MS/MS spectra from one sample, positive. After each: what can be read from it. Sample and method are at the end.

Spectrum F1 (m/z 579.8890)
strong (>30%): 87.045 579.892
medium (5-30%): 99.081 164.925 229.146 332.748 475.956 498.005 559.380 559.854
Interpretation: Low-mass fragments fit 87.045 C4H7O2+. RT 7.8 min.

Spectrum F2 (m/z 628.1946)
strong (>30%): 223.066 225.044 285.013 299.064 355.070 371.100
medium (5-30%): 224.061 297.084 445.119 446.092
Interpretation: Likely siloxane background ion. This scan alone may not settle the call. Confidence 0.93. RT 8.1 min.

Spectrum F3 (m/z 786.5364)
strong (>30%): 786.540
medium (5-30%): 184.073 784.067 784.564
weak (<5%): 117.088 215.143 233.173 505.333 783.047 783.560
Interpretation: Best ion formula, uncertain: C44H78NNaO7P+. This ion alone may not settle the call. RT 8.6 min.

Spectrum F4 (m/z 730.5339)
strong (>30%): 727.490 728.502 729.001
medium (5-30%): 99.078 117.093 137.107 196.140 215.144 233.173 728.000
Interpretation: Low-mass fragments fit 137.107 C8H13N2+. RT 8.3 min.

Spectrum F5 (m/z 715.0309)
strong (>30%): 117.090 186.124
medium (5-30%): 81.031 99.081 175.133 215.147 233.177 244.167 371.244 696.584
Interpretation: Low-mass fragments fit 99.081 C6H11O+. RT 8.2 min.

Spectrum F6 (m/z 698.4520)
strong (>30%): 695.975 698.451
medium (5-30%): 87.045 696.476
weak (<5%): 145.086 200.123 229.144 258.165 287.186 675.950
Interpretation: Low-mass fragments fit 145.086 C7H13O3+, 87.045 C4H7O2+. RT 8.4 min.

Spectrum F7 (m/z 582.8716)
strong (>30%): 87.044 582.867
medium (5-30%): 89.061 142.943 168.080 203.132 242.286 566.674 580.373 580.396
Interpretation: Low-mass fragments fit 89.061 C4H9O2+, 87.044 C4H7O2+. RT 7.8 min.

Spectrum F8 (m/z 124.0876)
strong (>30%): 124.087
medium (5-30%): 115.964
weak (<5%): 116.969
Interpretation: Best ion formula, uncertain: C6H10N3+. This scan alone may not settle the call. RT 7.9 min.

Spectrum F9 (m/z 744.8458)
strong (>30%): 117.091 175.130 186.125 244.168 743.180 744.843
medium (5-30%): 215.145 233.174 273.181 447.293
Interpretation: Low-mass fragments fit 117.091 C6H13O2+. RT 8.4 min.

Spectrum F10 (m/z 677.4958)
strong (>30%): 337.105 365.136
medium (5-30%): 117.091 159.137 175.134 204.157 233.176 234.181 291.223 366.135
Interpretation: Best ion formula, uncertain: C40H69O8+. This scan alone may not settle the call. RT 8.0 min.

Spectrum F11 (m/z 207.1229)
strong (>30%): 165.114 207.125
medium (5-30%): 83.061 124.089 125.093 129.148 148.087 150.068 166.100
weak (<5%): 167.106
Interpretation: Likely formula C10H14N4O ([M+H]+, ion C10H15N4O+). Confidence 0.79. RT 8.6 min.
Fragment ions: 83.061 C4H7N2+ loss of C6H8N2O; 148.087 C8H10N3+ loss of C2H5NO; 165.114 C8H13N4+ loss of C2H2O; 207.125 precursor

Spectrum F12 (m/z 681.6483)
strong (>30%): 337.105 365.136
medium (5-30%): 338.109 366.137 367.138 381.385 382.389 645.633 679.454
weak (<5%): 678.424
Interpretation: Best ion formula, uncertain: C42H85N2O4+. RT 8.2 min.

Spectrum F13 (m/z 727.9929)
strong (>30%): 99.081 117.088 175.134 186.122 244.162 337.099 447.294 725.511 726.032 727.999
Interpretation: Low-mass fragments fit 99.081 C6H11O+. RT 8.3 min.

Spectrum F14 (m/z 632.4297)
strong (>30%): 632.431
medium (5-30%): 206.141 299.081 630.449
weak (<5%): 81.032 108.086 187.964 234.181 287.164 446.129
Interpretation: Best ion formula, uncertain: C33H63NO8P+. This scan alone may not settle the call. RT 8.4 min.

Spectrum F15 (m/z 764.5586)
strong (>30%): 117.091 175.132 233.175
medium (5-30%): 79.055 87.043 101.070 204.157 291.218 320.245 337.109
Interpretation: A weak lead: PC 36:4, C44H80NO8P, [M+H-H2O]+. Confidence 0.68. RT 8.5 min.
Fragment ions: 79.055 C6H7+; 87.043 C4H7O2+; 117.091 C6H13O2+; 175.132 C9H19O3+; 233.175 C12H25O4+

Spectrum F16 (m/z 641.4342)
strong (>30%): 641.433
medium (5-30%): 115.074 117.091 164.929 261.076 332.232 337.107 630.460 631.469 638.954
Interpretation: Unassigned. RT 7.6 min.

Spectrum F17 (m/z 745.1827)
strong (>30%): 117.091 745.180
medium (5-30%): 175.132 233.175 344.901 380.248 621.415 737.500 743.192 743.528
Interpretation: Unassigned. RT 8.5 min.

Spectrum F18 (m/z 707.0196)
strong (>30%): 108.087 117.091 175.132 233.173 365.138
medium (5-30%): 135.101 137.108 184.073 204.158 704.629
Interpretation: Low-mass fragments fit 135.101 C6H15O3+, 117.091 C6H13O2+. RT 8.2 min.

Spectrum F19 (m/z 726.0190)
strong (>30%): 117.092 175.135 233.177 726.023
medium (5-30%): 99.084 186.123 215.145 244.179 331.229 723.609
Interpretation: Low-mass fragments fit 117.092 C6H13O2+. RT 8.2 min.

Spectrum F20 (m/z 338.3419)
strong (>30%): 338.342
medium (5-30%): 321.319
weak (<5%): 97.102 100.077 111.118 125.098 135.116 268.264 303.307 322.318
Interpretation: Ion formula C22H44NO+; adduct and structure open. RT 8.3 min.

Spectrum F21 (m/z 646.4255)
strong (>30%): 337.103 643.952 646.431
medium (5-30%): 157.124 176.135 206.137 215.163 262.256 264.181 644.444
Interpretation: Unknown. RT 8.6 min.

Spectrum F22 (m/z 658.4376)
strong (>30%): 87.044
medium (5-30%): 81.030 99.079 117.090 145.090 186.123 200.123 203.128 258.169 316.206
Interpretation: Low-mass fragments fit 87.044 C4H7O2+. RT 8.3 min.

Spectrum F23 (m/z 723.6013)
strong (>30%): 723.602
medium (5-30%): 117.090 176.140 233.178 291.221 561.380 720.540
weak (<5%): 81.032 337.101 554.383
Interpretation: Best ion formula, uncertain: C44H80N2NaO4+. This ion alone may not settle the call. RT 8.1 min.

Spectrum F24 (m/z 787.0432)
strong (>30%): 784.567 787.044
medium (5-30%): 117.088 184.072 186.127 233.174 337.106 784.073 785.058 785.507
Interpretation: Not annotated. RT 8.5 min.

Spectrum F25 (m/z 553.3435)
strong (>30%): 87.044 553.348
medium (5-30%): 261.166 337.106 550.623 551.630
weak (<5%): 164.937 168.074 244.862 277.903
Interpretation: Low-mass fragments fit 87.044 C4H7O2+. RT 7.7 min.

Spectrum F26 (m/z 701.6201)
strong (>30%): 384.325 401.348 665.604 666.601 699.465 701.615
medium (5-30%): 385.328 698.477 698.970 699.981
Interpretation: Best ion formula, uncertain: C44H81N2O4+. RT 8.1 min.

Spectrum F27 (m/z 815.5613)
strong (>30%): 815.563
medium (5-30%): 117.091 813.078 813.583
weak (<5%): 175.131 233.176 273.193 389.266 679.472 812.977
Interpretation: Low-mass fragments fit 117.091 C6H13O2+. RT 8.7 min.

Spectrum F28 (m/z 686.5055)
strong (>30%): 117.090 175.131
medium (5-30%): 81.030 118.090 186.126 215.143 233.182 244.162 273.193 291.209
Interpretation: Best ion formula, uncertain: C34H72NO12+. This spectrum alone may not be enough to confirm it. Confidence 0.67. RT 8.0 min.
Candidates for C34H68O12 [M+NH4]+, with the chance of each: CCCCCCCCCCCCCC(=O)OCCOCCOCCOCCOCCOCCOCCOCCOCCOCCO (0.31); other (0.69)
Fragment ions: 117.090 C6H13O2+; 215.143 C15H19O+; 291.209 C22H27+

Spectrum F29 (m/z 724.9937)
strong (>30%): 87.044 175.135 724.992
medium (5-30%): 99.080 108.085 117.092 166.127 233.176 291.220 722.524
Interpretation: Low-mass fragments fit 87.044 C4H7O2+. RT 8.6 min.

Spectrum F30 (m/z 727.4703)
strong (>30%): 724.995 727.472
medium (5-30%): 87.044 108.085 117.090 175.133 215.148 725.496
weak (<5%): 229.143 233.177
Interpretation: Low-mass fragments fit 87.044 C4H7O2+. RT 8.6 min.

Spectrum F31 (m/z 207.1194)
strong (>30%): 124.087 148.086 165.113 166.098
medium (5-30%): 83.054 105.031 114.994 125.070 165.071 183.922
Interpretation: Mass differences fit C3H6 to 165.071. RT 7.5 min.

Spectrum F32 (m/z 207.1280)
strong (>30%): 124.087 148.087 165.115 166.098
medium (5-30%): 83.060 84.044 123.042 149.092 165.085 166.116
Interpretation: Unassigned. RT 7.9 min.

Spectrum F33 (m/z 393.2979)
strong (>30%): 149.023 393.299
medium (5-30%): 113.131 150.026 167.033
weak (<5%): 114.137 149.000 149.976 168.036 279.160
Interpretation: Best ion formula, uncertain: C24H41O4+. This scan alone may not settle the call. Confidence 0.76. RT 8.3 min.
Fragment ions: 113.131 C8H17+; 149.023 C8H5O3+; 167.033 C8H7O4+; 279.160 C16H23O4+ loss of C8H18; 393.299 precursor

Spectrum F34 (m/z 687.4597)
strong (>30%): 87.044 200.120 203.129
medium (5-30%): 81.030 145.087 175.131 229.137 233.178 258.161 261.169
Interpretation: Low-mass fragments fit 87.044 C4H7O2+. RT 8.5 min.

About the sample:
Mass spectrometer: maXis
Sample: run type: blank
Project: Danone fermentation study
